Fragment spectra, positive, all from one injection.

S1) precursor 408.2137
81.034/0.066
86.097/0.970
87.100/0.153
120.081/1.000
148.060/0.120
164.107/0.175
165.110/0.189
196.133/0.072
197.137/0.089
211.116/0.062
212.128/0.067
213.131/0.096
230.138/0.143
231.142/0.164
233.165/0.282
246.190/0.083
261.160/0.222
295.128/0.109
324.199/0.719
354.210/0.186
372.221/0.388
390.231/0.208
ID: Tentatively Leu-Phe-Glu, CC(C)CC(N)C(=O)NC(Cc1ccccc1)C(=O)NC(CCC(=O)O)C(=O)O or a related isomer (C20H29N3O6, [M+H]+). Eluted at 1.2 min.
Fragment ions: 81.034 C5H5O+; 86.097 C5H12N+; 120.081 C8H10N+; 148.060 C5H10NO4+; 164.107 C10H14NO+; 196.133 C11H18NO2+; 212.128 C11H18NO3+; 230.138 C11H20NO4+; 233.165 C14H21N2O+; 261.160 C15H21N2O2+

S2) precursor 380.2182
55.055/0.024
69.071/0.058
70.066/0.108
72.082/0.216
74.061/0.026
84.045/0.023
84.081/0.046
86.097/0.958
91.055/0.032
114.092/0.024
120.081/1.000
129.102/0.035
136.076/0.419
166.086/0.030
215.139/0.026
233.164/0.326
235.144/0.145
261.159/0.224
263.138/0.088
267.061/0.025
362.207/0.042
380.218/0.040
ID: Tentatively Leu-Phe-Thr, CC(C)CC(N)C(=O)NC(Cc1ccccc1)C(=O)NC(C(=O)O)C(C)O or a related isomer (C19H29N3O5, [M+H]+). Class: Polypeptides. Eluted at 1.1 min.
Possible structures for C19H29N3O5 [M+H]+ (probability): Ile-Phe-Thr, CCC(C)C(N)C(=O)NC(Cc1ccccc1)C(=O)NC(C(=O)O)C(C)O, p=22%; Leu-Phe-Thr, CC(C)CC(N)C(=O)NC(Cc1ccccc1)C(=O)NC(C(=O)O)C(C)O, p=19%; something else, p=59%
Fragment ions: 69.071 C5H9+; 70.066 C4H8N+; 72.082 C4H10N+; 84.081 C5H10N+; 86.097 C5H12N+; 120.081 C8H10N+; 136.076 C8H10NO+; 233.164 C14H21N2O+; 235.144 C13H19N2O2+; 261.159 C15H21N2O2+; 362.207 C19H28N3O4+ (loss of H2O); 380.218 C19H30N3O5+ (precursor)

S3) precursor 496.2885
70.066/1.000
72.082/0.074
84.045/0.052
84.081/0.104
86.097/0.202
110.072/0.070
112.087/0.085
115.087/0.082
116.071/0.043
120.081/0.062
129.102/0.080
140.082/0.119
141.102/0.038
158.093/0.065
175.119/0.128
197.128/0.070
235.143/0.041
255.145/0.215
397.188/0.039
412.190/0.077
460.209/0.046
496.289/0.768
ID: Best ion formula, uncertain: C22H38N7O6+. Eluted at 1.0 min.
Fragment ions: 70.066 C4H8N+; 72.082 C4H10N+; 84.045 C4H6NO+; 84.081 C5H10N+; 86.097 C5H12N+; 110.072 C5H8N3+; 112.087 C5H10N3+; 115.087 C5H11N2O+; 116.071 C5H10NO2+; 120.081 C8H10N+; 129.102 C6H13N2O+; 140.082 C6H10N3O+; 158.093 C6H12N3O2+; 175.119 C6H15N4O2+; 197.128 C10H17N2O2+; 255.145 C11H19N4O3+; 496.289 C22H38N7O6+ (precursor)

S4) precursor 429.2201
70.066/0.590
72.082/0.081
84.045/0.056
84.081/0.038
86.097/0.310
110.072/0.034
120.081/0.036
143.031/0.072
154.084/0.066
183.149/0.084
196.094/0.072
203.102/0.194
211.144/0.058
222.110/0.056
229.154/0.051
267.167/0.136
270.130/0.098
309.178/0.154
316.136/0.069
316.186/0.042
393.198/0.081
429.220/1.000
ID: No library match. No confident formula. Precursor loses C6H10O5 to 267.167. Low-mass fragments fit 120.081 C8H10N+, 110.072 C5H8N3+, 86.097 C5H12N+, 84.081 C5H10N+, 84.045 C4H6NO+. Eluted at 1.1 min.

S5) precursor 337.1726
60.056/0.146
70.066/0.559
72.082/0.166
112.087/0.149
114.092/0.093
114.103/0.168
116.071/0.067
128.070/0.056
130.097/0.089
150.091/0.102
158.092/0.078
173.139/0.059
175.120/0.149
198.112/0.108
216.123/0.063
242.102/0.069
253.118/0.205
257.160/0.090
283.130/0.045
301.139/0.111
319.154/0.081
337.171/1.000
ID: Likely formula C12H24N4O7 ([M+H]+, ion C12H25N4O7+). A better scan would help confirm this. Eluted at 0.3 min.
Possible structures for C12H24N4O7 [M+H]+ (probability): N2-Fructopyranosylarginine, N=C(N)NCCCC(NCC1(O)OCC(O)C(O)C1O)C(=O)O, p=12%; NC(N)=NCCCC(NCC(=O)C(O)C(O)C(O)CO)C(=O)O, p=10%; NC(N)=NCCCC(NC(C=O)C(O)C(O)C(O)CO)C(=O)O (in silico), p=5%; N=C(N)N(CCCC(N)C(=O)O)CC1(O)OCC(O)C(O)C1O, p=3%; something else, p=70%
Fragment ions: 70.066 C4H8N+; 72.082 C4H10N+; 112.087 C5H10N3+; 114.092 C6H12NO+; 114.103 C5H12N3+; 116.071 C5H10NO2+; 128.070 C6H10NO2+; 130.097 C5H12N3O+; 150.091 C9H12NO+; 158.092 C6H12N3O2+; 173.139 C7H17N4O+; 175.120 C6H15N4O2+; 198.112 C10H16NO3+; 216.123 C10H18NO4+; 242.102 C11H16NO5+ (loss of CH9N3O2); 257.160 C11H21N4O3+ (loss of CH4O4); 337.171 C12H25N4O7+ (precursor)

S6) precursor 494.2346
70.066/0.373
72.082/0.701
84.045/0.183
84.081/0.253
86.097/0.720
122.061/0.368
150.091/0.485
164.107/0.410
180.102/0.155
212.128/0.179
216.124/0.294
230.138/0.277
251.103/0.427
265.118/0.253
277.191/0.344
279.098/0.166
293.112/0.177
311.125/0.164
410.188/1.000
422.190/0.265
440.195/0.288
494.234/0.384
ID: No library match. No confident formula. Low-mass fragments fit 150.091 C9H12NO+, 122.061 C7H8NO+, 86.097 C5H12N+, 84.081 C5H10N+, 84.045 C4H6NO+. Eluted at 0.8 min.

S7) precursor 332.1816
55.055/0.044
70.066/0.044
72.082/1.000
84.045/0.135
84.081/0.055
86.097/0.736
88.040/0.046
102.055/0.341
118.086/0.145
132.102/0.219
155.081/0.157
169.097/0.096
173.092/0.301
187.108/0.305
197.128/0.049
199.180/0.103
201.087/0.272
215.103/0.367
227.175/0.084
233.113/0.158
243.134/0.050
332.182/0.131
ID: Tentatively Val-Asp-Val, CC(C)C(N)C(=O)NC(CC(=O)O)C(=O)NC(C(=O)O)C(C)C or a related isomer (C14H25N3O6, [M+H]+). Eluted at 0.8 min.
Possible structures for C14H25N3O6 [M+H]+ (probability): Val-Asp-Val, CC(C)C(N)C(=O)NC(CC(=O)O)C(=O)NC(C(=O)O)C(C)C, p=58%; something else, p=42%
Fragment ions: 55.055 C4H7+; 70.066 C4H8N+; 72.082 C4H10N+; 84.045 C4H6NO+; 84.081 C5H10N+; 86.097 C5H12N+; 88.040 C3H6NO2+; 102.055 C4H8NO2+; 118.086 C5H12NO2+; 132.102 C6H14NO2+; 155.081 C7H11N2O2+; 169.097 C8H13N2O2+; 173.092 C7H13N2O3+; 187.108 C8H15N2O3+; 197.128 C10H17N2O2+; 199.180 C11H23N2O+; 201.087 C8H13N2O4+; 215.103 C9H15N2O4+; 227.175 C12H23N2O2+; 233.113 C9H17N2O5+ (loss of C5H9NO); 243.134 C11H19N2O4+ (loss of C3H7NO2); 332.182 C14H26N3O6+ (precursor)

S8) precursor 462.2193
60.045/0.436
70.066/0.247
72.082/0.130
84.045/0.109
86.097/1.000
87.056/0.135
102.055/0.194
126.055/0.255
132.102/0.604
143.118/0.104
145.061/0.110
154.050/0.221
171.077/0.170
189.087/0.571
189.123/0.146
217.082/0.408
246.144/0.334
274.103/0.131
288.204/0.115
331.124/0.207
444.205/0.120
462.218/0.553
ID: Best ion formula, uncertain: C18H32N5O9+. Eluted at 0.8 min.
Fragment ions: 60.045 C2H6NO+; 70.066 C4H8N+; 72.082 C4H10N+; 84.045 C4H6NO+; 86.097 C5H12N+; 87.056 C3H7N2O+; 102.055 C4H8NO2+; 126.055 C6H8NO2+; 132.102 C6H14NO2+; 143.118 C7H15N2O+; 145.061 C5H9N2O3+; 154.050 C7H8NO3+; 171.077 C7H11N2O3+; 189.087 C7H13N2O4+; 189.123 C8H17N2O3+; 217.082 C8H13N2O5+; 246.144 C10H20N3O4+; 274.103 C10H16N3O6+; 288.204 C12H26N5O3+; 462.218 C18H32N5O9+ (precursor)

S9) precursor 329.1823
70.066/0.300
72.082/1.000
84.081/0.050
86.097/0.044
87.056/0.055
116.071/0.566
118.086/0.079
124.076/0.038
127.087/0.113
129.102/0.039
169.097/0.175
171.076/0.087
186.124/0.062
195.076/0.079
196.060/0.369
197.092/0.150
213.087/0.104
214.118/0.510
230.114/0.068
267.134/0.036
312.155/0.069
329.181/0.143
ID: Tentatively Val-Asn-Pro, CC(C)C(N)C(=O)NC(CC(N)=O)C(=O)N1CCCC1C(=O)O or a related isomer (C14H24N4O5, [M+H]+). Eluted at 0.5 min.
Possible structures for C14H24N4O5 [M+H]+ (probability): Val-Asn-Pro, CC(C)C(N)C(=O)NC(CC(N)=O)C(=O)N1CCCC1C(=O)O, p=65%; something else, p=35%
Fragment ions: 70.066 C4H8N+; 72.082 C4H10N+; 84.081 C5H10N+; 86.097 C5H12N+; 87.056 C3H7N2O+; 116.071 C5H10NO2+; 118.086 C5H12NO2+; 127.087 C6H11N2O+; 169.097 C8H13N2O2+; 171.076 C7H11N2O3+; 186.124 C8H16N3O2+; 195.076 C9H11N2O3+; 196.060 C9H10NO4+; 197.092 C9H13N2O3+; 213.087 C9H13N2O4+; 214.118 C9H16N3O3+; 230.114 C9H16N3O4+ (loss of C5H9NO); 312.155 C14H22N3O5+ (loss of NH3); 329.181 C14H25N4O5+ (precursor)

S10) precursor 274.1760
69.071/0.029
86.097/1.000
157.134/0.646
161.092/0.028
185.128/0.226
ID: Likely formula C12H23N3O4 ([M+H]+, ion C12H24N3O4+). Class: Polypeptides. Eluted at 0.6 min.
Possible structures for C12H23N3O4 [M+H]+ (probability): Ile-Ala-Ala, CCC(C)C(N)C(=O)NC(C)C(=O)NC(C)C(=O)O, p=13%; Leu-Ala-Ala, CC(C)CC(N)C(=O)NC(C)C(=O)NC(C)C(=O)O, p=7%; Ala-Ile-Ala, CCC(C)C(NC(=O)C(C)N)C(=O)NC(C)C(=O)O, p=5%; Ala-Leu-Ala, CC(C)CC(NC(=O)C(C)N)C(=O)NC(C)C(=O)O, p=3%; something else, p=72%
Fragment ions: 86.097 C5H12N+; 157.134 C8H17N2O+; 185.128 C9H17N2O2+ (loss of C3H7NO2)

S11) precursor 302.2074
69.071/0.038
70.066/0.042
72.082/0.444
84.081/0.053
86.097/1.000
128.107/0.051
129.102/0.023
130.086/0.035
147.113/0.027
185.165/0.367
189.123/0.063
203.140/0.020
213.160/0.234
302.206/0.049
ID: Tentatively Ile-Val-Ala, CCC(C)C(N)C(=O)NC(C(=O)NC(C)C(=O)O)C(C)C or a related isomer (C14H27N3O4, [M+H]+). Class: Polypeptides. Eluted at 0.7 min.
Possible structures for C14H27N3O4 [M+H]+ (probability): Ile-Val-Ala, CCC(C)C(N)C(=O)NC(C(=O)NC(C)C(=O)O)C(C)C, p=24%; Val-Ile-Ala, CCC(C)C(NC(=O)C(N)C(C)C)C(=O)NC(C)C(=O)O, p=4%; Leu-Val-Ala, CC(C)CC(N)C(=O)NC(C(=O)NC(C)C(=O)O)C(C)C, p=3%; something else, p=69%
Fragment ions: 70.066 C4H8N+; 72.082 C4H10N+; 84.081 C5H10N+; 86.097 C5H12N+; 128.107 C7H14NO+; 185.165 C10H21N2O+; 189.123 C8H17N2O3+; 213.160 C11H21N2O2+ (loss of C3H7NO2); 302.206 C14H28N3O4+ (precursor)

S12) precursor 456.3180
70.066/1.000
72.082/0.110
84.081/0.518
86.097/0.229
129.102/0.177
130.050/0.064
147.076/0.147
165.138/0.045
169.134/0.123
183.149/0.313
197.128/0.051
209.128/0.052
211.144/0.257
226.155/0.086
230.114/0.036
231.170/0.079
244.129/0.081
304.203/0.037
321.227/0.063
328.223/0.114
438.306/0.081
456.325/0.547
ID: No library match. No confident formula. Low-mass fragments fit 169.134 C9H17N2O+, 147.076 C5H11N2O3+, 130.050 C5H8NO3+, 129.102 C6H13N2O+, 86.097 C5H12N+, 84.081 C5H10N+. Eluted at 0.9 min.

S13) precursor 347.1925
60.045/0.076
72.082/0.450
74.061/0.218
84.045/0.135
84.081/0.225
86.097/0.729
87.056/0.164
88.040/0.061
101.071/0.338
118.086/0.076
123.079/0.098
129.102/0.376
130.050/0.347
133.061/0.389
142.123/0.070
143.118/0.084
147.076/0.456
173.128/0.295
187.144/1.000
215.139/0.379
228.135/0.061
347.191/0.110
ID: Likely formula C14H26N4O6 ([M+H]+, ion C14H27N4O6+). Class: Polypeptides. Eluted at 0.4 min.
Possible structures for C14H26N4O6 [M+H]+ (probability): Leu-Ser-Gln, CC(C)CC(N)C(=O)NC(CO)C(=O)NC(CCC(N)=O)C(=O)O, p=8%; Ser-Leu-Gln, CC(C)CC(NC(=O)C(N)CO)C(=O)NC(CCC(N)=O)C(=O)O, p=6%; something else, p=86%
Fragment ions: 60.045 C2H6NO+; 72.082 C4H10N+; 74.061 C3H8NO+; 84.045 C4H6NO+; 84.081 C5H10N+; 86.097 C5H12N+; 87.056 C3H7N2O+; 88.040 C3H6NO2+; 101.071 C4H9N2O+; 118.086 C5H12NO2+; 129.102 C6H13N2O+; 130.050 C5H8NO3+; 133.061 C4H9N2O3+; 142.123 C8H16NO+; 143.118 C7H15N2O+; 147.076 C5H11N2O3+; 173.128 C8H17N2O2+; 187.144 C9H19N2O2+; 215.139 C10H19N2O3+; 228.135 C10H18N3O3+; 347.191 C14H27N4O6+ (precursor)

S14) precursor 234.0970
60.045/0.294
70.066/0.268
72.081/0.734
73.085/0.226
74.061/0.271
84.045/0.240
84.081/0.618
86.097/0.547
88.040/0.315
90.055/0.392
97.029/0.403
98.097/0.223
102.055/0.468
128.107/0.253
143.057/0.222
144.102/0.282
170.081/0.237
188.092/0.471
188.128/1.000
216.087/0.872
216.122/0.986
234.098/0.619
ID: Likely formula C9H15NO6 ([M+H]+, ion C9H16NO6+). Eluted at 0.3 min.
Fragment ions: 60.045 C2H6NO+; 70.066 C4H8N+; 72.081 C4H10N+; 74.061 C3H8NO+; 84.045 C4H6NO+; 84.081 C5H10N+; 86.097 C5H12N+; 88.040 C3H6NO2+; 90.055 C3H8NO2+; 97.029 C5H5O2+; 98.097 C6H12N+; 102.055 C4H8NO2+; 128.107 C7H14NO+; 144.102 C7H14NO2+ (loss of C2H2O4); 170.081 C8H12NO3+ (loss of CH2O2 + H2O); 188.092 C8H14NO4+ (loss of CH2O2); 216.087 C9H14NO5+ (loss of H2O); 234.098 C9H16NO6+ (precursor)

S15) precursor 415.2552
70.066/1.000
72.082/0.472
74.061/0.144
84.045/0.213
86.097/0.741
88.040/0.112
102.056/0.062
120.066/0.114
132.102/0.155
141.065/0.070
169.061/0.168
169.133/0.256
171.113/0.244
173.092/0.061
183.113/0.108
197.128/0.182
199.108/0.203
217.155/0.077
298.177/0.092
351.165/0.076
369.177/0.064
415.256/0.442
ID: Likely formula C19H34N4O6 ([M+H]+, ion C19H35N4O6+). Eluted at 1.0 min.
Fragment ions: 70.066 C4H8N+; 72.082 C4H10N+; 74.061 C3H8NO+; 84.045 C4H6NO+; 86.097 C5H12N+; 88.040 C3H6NO2+; 102.056 C4H8NO2+; 120.066 C4H10NO3+; 132.102 C6H14NO2+; 141.065 C6H9N2O2+; 169.061 C7H9N2O3+; 169.133 C9H17N2O+; 171.113 C8H15N2O2+; 173.092 C7H13N2O3+; 183.113 C9H15N2O2+; 197.128 C10H17N2O2+; 199.108 C9H15N2O3+; 217.155 C10H21N2O3+; 298.177 C14H24N3O4+; 415.256 C19H35N4O6+ (precursor)

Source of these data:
Organism or sample type: Solanum tuberosum
MS platform: Orbitrap
Sample: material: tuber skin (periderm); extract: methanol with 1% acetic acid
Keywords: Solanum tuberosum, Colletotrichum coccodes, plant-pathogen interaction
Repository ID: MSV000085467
